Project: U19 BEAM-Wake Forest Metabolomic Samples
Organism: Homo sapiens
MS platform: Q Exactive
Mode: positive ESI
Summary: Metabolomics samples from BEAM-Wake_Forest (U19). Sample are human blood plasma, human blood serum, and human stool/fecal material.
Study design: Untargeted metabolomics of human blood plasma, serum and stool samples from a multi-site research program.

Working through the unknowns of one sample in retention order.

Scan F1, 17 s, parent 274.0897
strong (>30%): 143.0318 [C4H8NaO4+] 154.0476 [C5H9NNaO3+] 160.0345 274.0898 [C9H17NNaO7+ (precursor)]
medium (5-30%): 80.9480 82.9450 84.0445 [C4H6NO+] 96.9219 98.9189 114.0664 130.0502 [C5H8NO3+] 144.0352 144.1022 [C7H14NO2+] 147.0768 155.0510 162.0762 [C6H12NO4+] 214.0068
weak (<5%): 150.0141
-> Tentatively CC(NC(C=O)C(O)C(O)C(O)CO)C(=O)O (C9H17NO7, [M+Na]+). Estimated probability 0.70.
Structure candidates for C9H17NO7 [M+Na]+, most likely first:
  CC(NC(C=O)C(O)C(O)C(O)CO)C(=O)O (70%)
  CC(NC1C(O)OC(CO)C(O)C1O)C(=O)O (in silico) (3%)
  something else (27%)

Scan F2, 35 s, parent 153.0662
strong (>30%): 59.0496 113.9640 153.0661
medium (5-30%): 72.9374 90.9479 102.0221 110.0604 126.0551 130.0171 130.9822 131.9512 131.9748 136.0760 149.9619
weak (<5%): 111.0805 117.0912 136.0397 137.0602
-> Ion C7H9N2O2+, likely [M+H]+ of C7H8N2O2; structure open.

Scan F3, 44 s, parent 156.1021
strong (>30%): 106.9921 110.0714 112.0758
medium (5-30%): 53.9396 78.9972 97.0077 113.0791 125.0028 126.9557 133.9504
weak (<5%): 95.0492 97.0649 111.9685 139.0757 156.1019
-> Composition C8H14NO2+; not identified further.

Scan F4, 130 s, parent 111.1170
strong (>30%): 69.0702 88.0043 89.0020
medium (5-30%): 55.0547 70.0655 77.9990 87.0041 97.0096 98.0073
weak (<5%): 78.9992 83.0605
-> Composition C8H15+; not identified further. This scan alone may not settle the call. Much of the strong signal is not assigned to this ion.

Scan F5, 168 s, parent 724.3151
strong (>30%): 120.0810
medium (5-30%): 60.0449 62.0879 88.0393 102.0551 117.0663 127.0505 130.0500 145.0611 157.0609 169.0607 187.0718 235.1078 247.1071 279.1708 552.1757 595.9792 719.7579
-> By mass alone: 169.0607 C7H9N2O3+, 157.0609 C6H9N2O3+, 145.0611 C5H9N2O3+, 130.0500 C5H8NO3+, 127.0505 C5H7N2O2+, 120.0810 C8H10N+, 117.0663 C4H9N2O2+, 102.0551 C4H8NO2+, 88.0393 C3H6NO2+, 60.0449 C2H6NO+. Often a marker: 120.0810 (phenylalanine immonium); isomers are possible.

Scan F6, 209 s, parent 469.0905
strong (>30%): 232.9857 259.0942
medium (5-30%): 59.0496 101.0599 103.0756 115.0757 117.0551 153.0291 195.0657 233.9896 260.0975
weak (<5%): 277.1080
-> By mass alone: 117.0551 C5H9O3+, 115.0757 C6H11O2+, 103.0756 C5H11O2+, 101.0599 C5H9O2+, 59.0496 C3H7O+.

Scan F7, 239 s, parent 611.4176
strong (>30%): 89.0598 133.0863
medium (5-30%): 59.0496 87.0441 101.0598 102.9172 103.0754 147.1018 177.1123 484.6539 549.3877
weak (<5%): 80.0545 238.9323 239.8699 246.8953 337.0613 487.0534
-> By mass alone: 147.1018 C7H15O3+, 133.0863 C6H13O3+, 103.0754 C5H11O2+, 101.0598 C5H9O2+, 89.0598 C4H9O2+, 87.0441 C4H7O2+, 59.0496 C3H7O+. Often a marker: 133.0863 (polyethylene glycol unit), 89.0598 (polyethylene glycol unit); isomers are possible.

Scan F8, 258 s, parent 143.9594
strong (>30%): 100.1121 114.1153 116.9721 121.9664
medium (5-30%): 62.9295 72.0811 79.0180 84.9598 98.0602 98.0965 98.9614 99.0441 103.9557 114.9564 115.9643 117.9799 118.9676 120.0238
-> Likely inorganic or metal-containing ion. This scan alone may not settle the call. Estimated probability 0.78.

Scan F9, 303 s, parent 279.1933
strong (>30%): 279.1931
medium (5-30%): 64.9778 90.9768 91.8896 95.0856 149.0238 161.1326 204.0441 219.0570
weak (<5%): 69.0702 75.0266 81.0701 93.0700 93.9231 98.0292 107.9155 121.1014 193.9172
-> By mass alone: 95.0856 C7H11+, 81.0701 C6H9+, 69.0702 C5H9+.

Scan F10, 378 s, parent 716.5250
strong (>30%): 184.0739 [C5H15NO4P+]
medium (5-30%): 57.0704 [C4H9+] 59.0497 [C3H7O+] 67.0547 [C5H7+] 71.0859 [C5H11+] 81.0701 [C6H9+] 83.0857 [C6H11+] 85.1013 [C6H13+] 86.0966 [C5H12N+] 87.0442 [C4H7O2+] 89.0598 95.0857 [C7H11+] 103.0756 [C5H11O2+] 109.1014 [C8H13+] 133.0864 575.5038 [C37H67O4+]
weak (<5%): 91.8895
-> Best ion formula, uncertain: C39H75NO8P+. Likely class: Glycerophospholipids. This scan alone may not settle the call. Estimated probability 0.85.

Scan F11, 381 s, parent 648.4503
strong (>30%): 59.0496 [C3H7O+] 89.0598 [C4H9O2+] 133.0863 [C6H13O3+]
medium (5-30%): 73.0287 [C3H5O2+] 87.0442 [C4H7O2+] 89.1104 91.8885 97.9012 101.0599 [C5H9O2+] 103.0756 [C5H11O2+] 117.0915 [C6H13O2+] 117.9038 147.1019 [C7H15O3+] 177.1125 [C8H17O4+] 191.1280 [C9H19O4+] 348.4254 449.8397 488.1526
-> Ion C30H66NO13+, likely [M+NH4]+ of C30H62O13; structure open. Likely class: Organooxygen compounds. Estimated probability 0.83.

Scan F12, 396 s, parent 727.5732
strong (>30%): 86.0966 [C5H12N+] 89.0598 146.9821 [C2H5NaO4P+] 184.0738
medium (5-30%): 57.0704 [C4H9+] 59.0496 [C3H7O+] 69.0703 [C5H9+] 71.0734 81.0701 [C6H9+] 87.0441 [C4H7O2+] 87.0999 95.0856 [C7H11+] 103.0754 [C5H11O2+] 133.0862 337.2740 544.5059 [C34H67NNaO2+]
weak (<5%): 147.1019 [C7H15O3+] 668.5002 [C36H72NNaO6P+]
-> Best ion formula, uncertain: C39H81N2NaO6P+. The call may need more than this one scan. Estimated probability 0.50.

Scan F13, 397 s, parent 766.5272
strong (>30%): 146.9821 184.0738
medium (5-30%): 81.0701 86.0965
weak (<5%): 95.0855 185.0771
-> By mass alone: 86.0965 C5H12N+, 81.0701 C6H9+.

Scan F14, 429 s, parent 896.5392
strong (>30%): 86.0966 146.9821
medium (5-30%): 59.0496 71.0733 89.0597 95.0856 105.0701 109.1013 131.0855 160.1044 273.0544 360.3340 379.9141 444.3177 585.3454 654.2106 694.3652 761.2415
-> By mass alone: 131.0855 C10H11+, 109.1013 C8H13+, 105.0701 C8H9+, 95.0856 C7H11+, 89.0597 C4H9O2+, 86.0966 C5H12N+, 59.0496 C3H7O+. Often a marker: 86.0966 (leucine or isoleucine immonium); isomers are possible.

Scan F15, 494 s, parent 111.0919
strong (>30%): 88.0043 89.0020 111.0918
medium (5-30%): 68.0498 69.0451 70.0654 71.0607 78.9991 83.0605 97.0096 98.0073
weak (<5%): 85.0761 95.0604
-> Composition C6H11N2+; not identified further.

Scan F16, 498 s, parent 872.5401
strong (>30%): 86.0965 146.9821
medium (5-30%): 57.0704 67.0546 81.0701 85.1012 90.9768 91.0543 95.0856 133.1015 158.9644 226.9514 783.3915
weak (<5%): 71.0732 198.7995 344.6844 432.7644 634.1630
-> By mass alone: 133.1015 C10H13+, 95.0856 C7H11+, 91.0543 C7H7+, 86.0965 C5H12N+, 85.1012 C6H13+, 81.0701 C6H9+, 67.0546 C5H7+, 57.0704 C4H9+. Often a marker: 86.0965 (leucine or isoleucine immonium); isomers are possible.
